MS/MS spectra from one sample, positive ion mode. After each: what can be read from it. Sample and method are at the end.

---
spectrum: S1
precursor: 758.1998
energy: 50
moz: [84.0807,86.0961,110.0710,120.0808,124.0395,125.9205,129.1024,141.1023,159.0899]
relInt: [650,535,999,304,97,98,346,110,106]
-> Low-mass fragments fit 141.1023 C7H13N2O+, 129.1024 C6H13N2O+, 124.0395 C6H6NO2+, 120.0808 C8H10N+, 110.0710 C5H8N3+, 86.0961 C5H12N+, 84.0807 C5H10N+. Commonly read as 120.0808 (phenylalanine immonium), 110.0710 (histidine immonium), 86.0961 (leucine or isoleucine immonium), though other structures fit. No confident formula. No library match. The spectrum may be mixed. tR 15.0 min.

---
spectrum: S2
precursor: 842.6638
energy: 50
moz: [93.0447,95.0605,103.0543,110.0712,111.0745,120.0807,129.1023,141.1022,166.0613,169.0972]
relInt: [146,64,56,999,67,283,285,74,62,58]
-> Low-mass fragments fit 169.0972 C8H13N2O2+, 141.1022 C7H13N2O+, 129.1023 C6H13N2O+, 120.0807 C8H10N+, 110.0712 C5H8N3+, 103.0543 C8H7+, 95.0605 C5H7N2+, 93.0447 C5H5N2+. Commonly read as 120.0807 (phenylalanine immonium), 110.0712 (histidine immonium), though other structures fit. No confident formula. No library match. The spectrum may be mixed. tR 15.4 min.

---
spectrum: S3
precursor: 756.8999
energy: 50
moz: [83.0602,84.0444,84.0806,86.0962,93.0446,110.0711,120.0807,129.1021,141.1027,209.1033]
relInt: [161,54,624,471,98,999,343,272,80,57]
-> Low-mass fragments fit 129.1021 C6H13N2O+, 120.0807 C8H10N+, 110.0711 C5H8N3+, 93.0446 C5H5N2+, 86.0962 C5H12N+, 84.0806 C5H10N+, 84.0444 C4H6NO+, 83.0602 C4H7N2+. Commonly read as 120.0807 (phenylalanine immonium), 110.0711 (histidine immonium), 86.0962 (leucine or isoleucine immonium), though other structures fit. No confident formula. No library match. The spectrum may be mixed. tR 15.2 min.

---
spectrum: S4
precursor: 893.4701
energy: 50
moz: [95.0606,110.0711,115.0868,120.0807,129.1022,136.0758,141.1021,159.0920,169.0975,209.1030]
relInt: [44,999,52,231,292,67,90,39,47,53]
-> Low-mass fragments fit 141.1021 C7H13N2O+, 136.0758 C8H10NO+, 129.1022 C6H13N2O+, 120.0807 C8H10N+, 115.0868 C5H11N2O+, 110.0711 C5H8N3+. Commonly read as 120.0807 (phenylalanine immonium), 110.0711 (histidine immonium), though other structures fit. No confident formula. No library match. The spectrum may be mixed. tR 15.5 min.

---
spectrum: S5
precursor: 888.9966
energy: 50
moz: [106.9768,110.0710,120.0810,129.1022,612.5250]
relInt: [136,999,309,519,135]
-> Low-mass fragments fit 129.1022 C6H13N2O+, 120.0810 C8H10N+, 110.0710 C5H8N3+. Commonly read as 120.0810 (phenylalanine immonium), 110.0710 (histidine immonium), though other structures fit. No confident formula. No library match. tR 15.4 min.

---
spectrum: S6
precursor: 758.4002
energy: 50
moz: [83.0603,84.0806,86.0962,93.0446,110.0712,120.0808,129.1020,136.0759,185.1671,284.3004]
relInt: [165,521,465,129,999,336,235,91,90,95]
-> Low-mass fragments fit 136.0759 C8H10NO+, 129.1020 C6H13N2O+, 120.0808 C8H10N+, 110.0712 C5H8N3+, 93.0446 C5H5N2+, 86.0962 C5H12N+, 84.0806 C5H10N+, 83.0603 C4H7N2+. Commonly read as 120.0808 (phenylalanine immonium), 110.0712 (histidine immonium), 86.0962 (leucine or isoleucine immonium), though other structures fit. No confident formula. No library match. The spectrum may be mixed. tR 15.5 min.

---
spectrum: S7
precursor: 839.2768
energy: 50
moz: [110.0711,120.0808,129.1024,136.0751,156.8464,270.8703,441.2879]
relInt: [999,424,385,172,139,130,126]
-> Low-mass fragments fit 136.0751 C8H10NO+, 129.1024 C6H13N2O+, 120.0808 C8H10N+, 110.0711 C5H8N3+. Commonly read as 136.0751 (tyrosine immonium), 120.0808 (phenylalanine immonium), 110.0711 (histidine immonium), though other structures fit. No confident formula. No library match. The spectrum may be mixed. tR 15.6 min.

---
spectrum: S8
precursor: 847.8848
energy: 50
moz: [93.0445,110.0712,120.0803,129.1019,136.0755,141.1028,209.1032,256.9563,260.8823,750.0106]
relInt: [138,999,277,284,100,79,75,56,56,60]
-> Low-mass fragments fit 136.0755 C8H10NO+, 129.1019 C6H13N2O+, 120.0803 C8H10N+, 110.0712 C5H8N3+, 93.0445 C5H5N2+. Commonly read as 120.0803 (phenylalanine immonium), 110.0712 (histidine immonium), though other structures fit. No confident formula. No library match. The spectrum may be mixed. tR 15.6 min.

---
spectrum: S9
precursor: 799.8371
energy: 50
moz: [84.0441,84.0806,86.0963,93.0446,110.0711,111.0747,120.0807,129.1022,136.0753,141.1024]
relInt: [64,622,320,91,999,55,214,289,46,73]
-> Low-mass fragments fit 141.1024 C7H13N2O+, 129.1022 C6H13N2O+, 120.0807 C8H10N+, 110.0711 C5H8N3+, 93.0446 C5H5N2+, 86.0963 C5H12N+, 84.0806 C5H10N+, 84.0441 C4H6NO+. Commonly read as 120.0807 (phenylalanine immonium), 110.0711 (histidine immonium), 86.0963 (leucine or isoleucine immonium), though other structures fit. No confident formula. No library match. The spectrum may be mixed. tR 15.1 min.

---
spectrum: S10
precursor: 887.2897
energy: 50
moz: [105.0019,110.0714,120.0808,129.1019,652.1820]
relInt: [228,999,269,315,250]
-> Low-mass fragments fit 129.1019 C6H13N2O+, 120.0808 C8H10N+, 110.0714 C5H8N3+. Commonly read as 120.0808 (phenylalanine immonium), 110.0714 (histidine immonium), though other structures fit. No confident formula. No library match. The spectrum may be mixed. tR 15.0 min.

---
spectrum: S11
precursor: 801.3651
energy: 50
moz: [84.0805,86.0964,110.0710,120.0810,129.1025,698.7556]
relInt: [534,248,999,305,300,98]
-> Low-mass fragments fit 129.1025 C6H13N2O+, 120.0810 C8H10N+, 110.0710 C5H8N3+, 86.0964 C5H12N+, 84.0805 C5H10N+. Commonly read as 120.0810 (phenylalanine immonium), 110.0710 (histidine immonium), 86.0964 (leucine or isoleucine immonium), though other structures fit. No confident formula. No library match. The spectrum may be mixed. tR 15.5 min.

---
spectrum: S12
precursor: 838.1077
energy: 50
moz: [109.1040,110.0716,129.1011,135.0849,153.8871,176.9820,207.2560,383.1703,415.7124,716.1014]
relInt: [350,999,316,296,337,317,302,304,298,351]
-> Likely multiply charged ion. This ion alone may not settle the call. Confidence 0.90. The spectrum may be mixed. tR 15.7 min.

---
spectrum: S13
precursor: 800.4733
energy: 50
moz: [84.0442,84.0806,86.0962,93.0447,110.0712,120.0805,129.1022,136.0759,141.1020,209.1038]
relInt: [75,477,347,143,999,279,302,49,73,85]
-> Low-mass fragments fit 141.1020 C7H13N2O+, 129.1022 C6H13N2O+, 120.0805 C8H10N+, 110.0712 C5H8N3+, 93.0447 C5H5N2+, 86.0962 C5H12N+, 84.0806 C5H10N+, 84.0442 C4H6NO+. Commonly read as 120.0805 (phenylalanine immonium), 110.0712 (histidine immonium), 86.0962 (leucine or isoleucine immonium), though other structures fit. No confident formula. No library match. The spectrum may be mixed. tR 15.6 min.

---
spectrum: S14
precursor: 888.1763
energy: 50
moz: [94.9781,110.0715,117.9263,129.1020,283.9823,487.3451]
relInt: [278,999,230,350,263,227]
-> Low-mass fragments fit 129.1020 C6H13N2O+, 110.0715 C5H8N3+. Commonly read as 110.0715 (histidine immonium), though other structures fit. No confident formula. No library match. The spectrum may be mixed. tR 14.9 min.

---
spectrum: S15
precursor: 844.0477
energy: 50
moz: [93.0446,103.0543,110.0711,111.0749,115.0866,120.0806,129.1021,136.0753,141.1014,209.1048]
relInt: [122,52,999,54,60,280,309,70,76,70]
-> Low-mass fragments fit 136.0753 C8H10NO+, 129.1021 C6H13N2O+, 120.0806 C8H10N+, 115.0866 C5H11N2O+, 110.0711 C5H8N3+, 103.0543 C8H7+, 93.0446 C5H5N2+. Commonly read as 120.0806 (phenylalanine immonium), 110.0711 (histidine immonium), though other structures fit. No confident formula. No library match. tR 15.5 min.

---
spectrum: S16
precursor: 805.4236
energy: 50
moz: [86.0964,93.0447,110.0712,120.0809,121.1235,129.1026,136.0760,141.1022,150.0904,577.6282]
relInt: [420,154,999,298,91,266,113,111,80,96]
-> Low-mass fragments fit 141.1022 C7H13N2O+, 120.0809 C8H10N+, 110.0712 C5H8N3+, 93.0447 C5H5N2+, 86.0964 C5H12N+. Commonly read as 120.0809 (phenylalanine immonium), 110.0712 (histidine immonium), 86.0964 (leucine or isoleucine immonium), though other structures fit. No confident formula. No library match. The spectrum may be mixed. tR 15.1 min.

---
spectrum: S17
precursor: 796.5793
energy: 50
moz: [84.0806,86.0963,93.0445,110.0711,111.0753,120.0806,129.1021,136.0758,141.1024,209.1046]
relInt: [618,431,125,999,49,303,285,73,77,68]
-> Low-mass fragments fit 141.1024 C7H13N2O+, 136.0758 C8H10NO+, 129.1021 C6H13N2O+, 120.0806 C8H10N+, 110.0711 C5H8N3+, 93.0445 C5H5N2+, 86.0963 C5H12N+, 84.0806 C5H10N+. Commonly read as 120.0806 (phenylalanine immonium), 110.0711 (histidine immonium), 86.0963 (leucine or isoleucine immonium), though other structures fit. No confident formula. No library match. tR 14.9 min.

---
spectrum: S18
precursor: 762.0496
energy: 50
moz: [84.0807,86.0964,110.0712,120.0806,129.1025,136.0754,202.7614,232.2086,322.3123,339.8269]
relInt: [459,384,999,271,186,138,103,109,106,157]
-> Low-mass fragments fit 136.0754 C8H10NO+, 129.1025 C6H13N2O+, 120.0806 C8H10N+, 110.0712 C5H8N3+, 86.0964 C5H12N+, 84.0807 C5H10N+. Commonly read as 120.0806 (phenylalanine immonium), 110.0712 (histidine immonium), 86.0964 (leucine or isoleucine immonium), though other structures fit. No confident formula. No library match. tR 15.6 min.

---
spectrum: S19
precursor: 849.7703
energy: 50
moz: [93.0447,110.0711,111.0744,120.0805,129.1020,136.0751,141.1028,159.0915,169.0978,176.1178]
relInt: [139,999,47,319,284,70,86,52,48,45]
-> Low-mass fragments fit 159.0915 C10H11N2+, 136.0751 C8H10NO+, 129.1020 C6H13N2O+, 120.0805 C8H10N+, 110.0711 C5H8N3+, 93.0447 C5H5N2+. Commonly read as 120.0805 (phenylalanine immonium), 110.0711 (histidine immonium), though other structures fit. No confident formula. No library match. The spectrum may be mixed. tR 15.6 min.

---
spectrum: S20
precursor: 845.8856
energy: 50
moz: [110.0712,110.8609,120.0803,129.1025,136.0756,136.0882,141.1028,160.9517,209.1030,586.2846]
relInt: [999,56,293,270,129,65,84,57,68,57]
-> Low-mass fragments fit 136.0756 C8H10NO+, 129.1025 C6H13N2O+, 120.0803 C8H10N+, 110.0712 C5H8N3+. Commonly read as 120.0803 (phenylalanine immonium), 110.0712 (histidine immonium), though other structures fit. No confident formula. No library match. The spectrum may be mixed. tR 15.4 min.

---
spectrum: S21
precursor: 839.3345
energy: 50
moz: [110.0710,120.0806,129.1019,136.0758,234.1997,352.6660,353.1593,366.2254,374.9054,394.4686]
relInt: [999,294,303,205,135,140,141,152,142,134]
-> Low-mass fragments fit 136.0758 C8H10NO+, 129.1019 C6H13N2O+, 120.0806 C8H10N+, 110.0710 C5H8N3+. Commonly read as 136.0758 (tyrosine immonium), 120.0806 (phenylalanine immonium), 110.0710 (histidine immonium), though other structures fit. No confident formula. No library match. The spectrum may be mixed. tR 15.0 min.

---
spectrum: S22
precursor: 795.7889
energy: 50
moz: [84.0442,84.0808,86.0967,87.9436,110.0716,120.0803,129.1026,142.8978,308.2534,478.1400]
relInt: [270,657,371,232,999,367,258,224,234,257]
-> Low-mass fragments fit 120.0803 C8H10N+, 110.0716 C5H8N3+, 86.0967 C5H12N+, 84.0808 C5H10N+, 84.0442 C4H6NO+. Commonly read as 120.0803 (phenylalanine immonium), 110.0716 (histidine immonium), 86.0967 (leucine or isoleucine immonium), though other structures fit. No confident formula. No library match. The spectrum may be mixed. tR 15.6 min.

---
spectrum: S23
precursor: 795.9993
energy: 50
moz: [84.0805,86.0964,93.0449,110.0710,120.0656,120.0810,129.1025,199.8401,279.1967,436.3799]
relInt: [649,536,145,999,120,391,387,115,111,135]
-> Low-mass fragments fit 129.1025 C6H13N2O+, 120.0810 C8H10N+, 120.0656 C4H10NO3+, 110.0710 C5H8N3+, 93.0449 C5H5N2+, 86.0964 C5H12N+, 84.0805 C5H10N+. Commonly read as 120.0810 (phenylalanine immonium), 110.0710 (histidine immonium), 86.0964 (leucine or isoleucine immonium), though other structures fit. No confident formula. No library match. The spectrum may be mixed. tR 15.6 min.

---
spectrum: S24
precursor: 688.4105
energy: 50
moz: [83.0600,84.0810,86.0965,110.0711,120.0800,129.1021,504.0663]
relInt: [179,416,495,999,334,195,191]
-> Low-mass fragments fit 129.1021 C6H13N2O+, 110.0711 C5H8N3+, 86.0965 C5H12N+, 84.0810 C5H10N+, 83.0600 C4H7N2+. Commonly read as 110.0711 (histidine immonium), 86.0965 (leucine or isoleucine immonium), 84.0810 (lysine or pipecolate immonium), though other structures fit. No confident formula. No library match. The spectrum may be mixed. tR 15.2 min.

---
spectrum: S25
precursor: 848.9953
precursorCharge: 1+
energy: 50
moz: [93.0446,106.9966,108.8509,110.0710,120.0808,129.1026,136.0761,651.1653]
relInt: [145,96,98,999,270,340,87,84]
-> Low-mass fragments fit 120.0808 C8H10N+, 110.0710 C5H8N3+, 93.0446 C5H5N2+. Commonly read as 120.0808 (phenylalanine immonium), 110.0710 (histidine immonium), though other structures fit. No confident formula. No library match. The spectrum may be mixed. tR 15.0 min.

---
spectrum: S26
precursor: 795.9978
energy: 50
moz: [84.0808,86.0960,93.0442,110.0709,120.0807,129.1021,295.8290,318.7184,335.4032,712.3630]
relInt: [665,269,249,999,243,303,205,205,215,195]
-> Low-mass fragments fit 129.1021 C6H13N2O+, 120.0807 C8H10N+, 110.0709 C5H8N3+, 93.0442 C5H5N2+, 86.0960 C5H12N+, 84.0808 C5H10N+. Commonly read as 120.0807 (phenylalanine immonium), 110.0709 (histidine immonium), 86.0960 (leucine or isoleucine immonium), though other structures fit. No confident formula. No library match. The spectrum may be mixed. tR 15.0 min.

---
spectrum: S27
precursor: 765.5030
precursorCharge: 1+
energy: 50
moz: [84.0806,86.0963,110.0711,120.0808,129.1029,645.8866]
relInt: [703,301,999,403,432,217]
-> Low-mass fragments fit 120.0808 C8H10N+, 110.0711 C5H8N3+, 86.0963 C5H12N+, 84.0806 C5H10N+. Commonly read as 120.0808 (phenylalanine immonium), 110.0711 (histidine immonium), 86.0963 (leucine or isoleucine immonium), though other structures fit. No confident formula. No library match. The spectrum may be mixed. tR 15.0 min.

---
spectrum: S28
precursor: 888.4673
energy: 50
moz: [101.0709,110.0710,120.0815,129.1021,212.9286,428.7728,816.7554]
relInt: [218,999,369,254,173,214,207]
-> Low-mass fragments fit 129.1021 C6H13N2O+, 110.0710 C5H8N3+, 101.0709 C4H9N2O+. Commonly read as 110.0710 (histidine immonium), though other structures fit. No confident formula. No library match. The spectrum may be mixed. tR 15.1 min.

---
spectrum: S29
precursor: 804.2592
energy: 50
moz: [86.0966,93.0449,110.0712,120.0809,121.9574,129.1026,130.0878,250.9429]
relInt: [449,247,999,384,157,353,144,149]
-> Low-mass fragments fit 120.0809 C8H10N+, 110.0712 C5H8N3+, 93.0449 C5H5N2+, 86.0966 C5H12N+. Commonly read as 120.0809 (phenylalanine immonium), 110.0712 (histidine immonium), 86.0966 (leucine or isoleucine immonium), though other structures fit. No confident formula. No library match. tR 15.1 min.

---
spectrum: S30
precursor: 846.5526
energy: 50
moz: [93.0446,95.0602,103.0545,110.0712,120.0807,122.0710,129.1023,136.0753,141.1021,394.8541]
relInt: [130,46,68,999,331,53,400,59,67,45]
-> Low-mass fragments fit 141.1021 C7H13N2O+, 136.0753 C8H10NO+, 129.1023 C6H13N2O+, 122.0710 C6H8N3+, 120.0807 C8H10N+, 110.0712 C5H8N3+, 103.0545 C8H7+, 93.0446 C5H5N2+. Commonly read as 120.0807 (phenylalanine immonium), 110.0712 (histidine immonium), though other structures fit. No confident formula. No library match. The spectrum may be mixed. tR 15.0 min.

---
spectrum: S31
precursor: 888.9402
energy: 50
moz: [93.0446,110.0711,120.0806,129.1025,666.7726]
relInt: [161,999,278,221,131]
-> Low-mass fragments fit 129.1025 C6H13N2O+, 120.0806 C8H10N+, 110.0711 C5H8N3+, 93.0446 C5H5N2+. Commonly read as 120.0806 (phenylalanine immonium), 110.0711 (histidine immonium), though other structures fit. No confident formula. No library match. The spectrum may be mixed. tR 15.2 min.

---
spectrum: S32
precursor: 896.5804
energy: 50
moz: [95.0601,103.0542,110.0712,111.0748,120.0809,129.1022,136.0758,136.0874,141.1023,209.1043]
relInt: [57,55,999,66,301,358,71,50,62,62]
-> Low-mass fragments fit 141.1023 C7H13N2O+, 136.0758 C8H10NO+, 129.1022 C6H13N2O+, 120.0809 C8H10N+, 110.0712 C5H8N3+, 103.0542 C8H7+, 95.0601 C5H7N2+. Commonly read as 120.0809 (phenylalanine immonium), 110.0712 (histidine immonium), though other structures fit. No confident formula. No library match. The spectrum may be mixed. tR 15.5 min.

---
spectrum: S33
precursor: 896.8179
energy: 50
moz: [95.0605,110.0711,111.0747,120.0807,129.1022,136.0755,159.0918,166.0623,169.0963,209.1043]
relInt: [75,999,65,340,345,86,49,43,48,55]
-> Low-mass fragments fit 136.0755 C8H10NO+, 129.1022 C6H13N2O+, 120.0807 C8H10N+, 110.0711 C5H8N3+, 95.0605 C5H7N2+. Commonly read as 120.0807 (phenylalanine immonium), 110.0711 (histidine immonium), though other structures fit. No confident formula. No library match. The spectrum may be mixed. tR 15.2 min.

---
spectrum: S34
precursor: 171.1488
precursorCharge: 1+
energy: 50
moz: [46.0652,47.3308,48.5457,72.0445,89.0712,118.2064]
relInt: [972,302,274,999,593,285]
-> 3-Cyclohexyl-1,1-dimethylurea, CN(C)C(=O)NC1CCCCC1; C9H18N2O, [M+H]+. No standard was run. Likely class: Organic carbonic acids and derivatives. Confidence 0.90. tR 15.3 min.
Ranked candidates for C9H18N2O [M+H]+: 3-Cyclohexyl-1,1-dimethylurea, CN(C)C(=O)NC1CCCCC1: 90% | not listed: 10%
Assigned peaks: 89.0712 C3H9N2O+ (loss of C6H10) | 72.0445 C3H6NO+ (loss of C6H13N) | 46.0652 C2H8N+ (loss of C7H11NO)

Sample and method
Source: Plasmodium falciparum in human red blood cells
Mass spectrometer: Thermo Orbitrap Exploris 240
Run details: strain: PfD7-GFP; time: 12 h; material: red blood cells; dose: 41 µM; health: infected; chromatography: HILIC; Atlantis Premier BEH Z-HILIC (100 x 2.1mm, 1.7um)
Data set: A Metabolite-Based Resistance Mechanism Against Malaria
